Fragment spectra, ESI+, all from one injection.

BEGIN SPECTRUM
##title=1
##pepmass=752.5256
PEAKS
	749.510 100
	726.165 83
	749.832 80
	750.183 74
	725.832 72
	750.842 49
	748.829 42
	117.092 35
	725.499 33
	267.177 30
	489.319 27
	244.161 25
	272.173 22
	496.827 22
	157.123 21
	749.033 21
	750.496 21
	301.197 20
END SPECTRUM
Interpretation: Best ion formula, uncertain: C42H75NO8P+. A better scan would help confirm this. Some main peaks are unassigned, so the spectrum may be mixed. Retention time: 10.3 min.

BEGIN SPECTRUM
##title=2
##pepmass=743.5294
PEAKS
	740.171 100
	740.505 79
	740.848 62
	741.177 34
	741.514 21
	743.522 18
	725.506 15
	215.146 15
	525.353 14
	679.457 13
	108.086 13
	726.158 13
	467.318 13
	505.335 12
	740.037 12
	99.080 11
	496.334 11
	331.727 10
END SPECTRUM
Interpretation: Small ions: 99.080 C6H11O+. Formula: undetermined. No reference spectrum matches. Retention time: 10.5 min.

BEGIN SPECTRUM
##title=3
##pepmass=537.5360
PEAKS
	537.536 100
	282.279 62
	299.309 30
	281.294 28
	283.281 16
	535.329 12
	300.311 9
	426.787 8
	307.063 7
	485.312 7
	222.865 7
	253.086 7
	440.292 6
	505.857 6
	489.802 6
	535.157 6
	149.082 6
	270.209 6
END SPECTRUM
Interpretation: Likely formula C34H68N2O2 ([M+H]+, ion C34H69N2O2+). Retention time: 10.3 min.

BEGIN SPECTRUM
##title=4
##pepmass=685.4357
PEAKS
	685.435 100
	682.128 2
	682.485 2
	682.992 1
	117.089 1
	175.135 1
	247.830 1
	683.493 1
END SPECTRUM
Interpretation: Ion formula C42H63NaO4P+; adduct and structure open. This ion alone may not settle the call. Retention time: 10.0 min.

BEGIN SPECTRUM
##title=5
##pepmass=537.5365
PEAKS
	282.279 100 = C18H36NO+
	537.540 39 = precursor
	281.294 33 = C18H37N2+
	283.285 27
	299.309 20
	535.321 13
	351.195 6
	254.238 6
	264.960 6
	189.005 6
	282.242 5 = C17H32NO2+
	271.007 5
	217.044 5
	300.303 5
	303.129 4
	445.082 4
	203.053 4
	301.022 4
END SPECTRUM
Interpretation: Best ion formula, uncertain: C34H69N2O2+. A better scan would help confirm this. Retention time: 10.3 min.
Candidates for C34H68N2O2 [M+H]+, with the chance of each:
  N-[2-(hexadecanoylamino)ethyl]hexadecanamide, CCCCCCCCCCCCCCCC(=O)NCCNC(=O)CCCCCCCCCCCCCCC, p=0.33
  2-hexyl-N-[2-(2-hexyldecanoylamino)ethyl]decanamide, CCCCCCCCC(CCCCCC)C(=O)NCCNC(=O)C(CCCCCC)CCCCCCCC, p=0.05
  not listed, p=0.62

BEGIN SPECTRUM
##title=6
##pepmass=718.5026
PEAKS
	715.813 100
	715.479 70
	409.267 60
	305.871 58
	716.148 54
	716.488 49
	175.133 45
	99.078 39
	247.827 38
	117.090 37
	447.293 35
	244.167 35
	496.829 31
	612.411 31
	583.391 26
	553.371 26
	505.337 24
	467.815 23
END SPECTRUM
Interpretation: Best ion formula, uncertain: C38H73NO9P+. Retention time: 10.2 min.
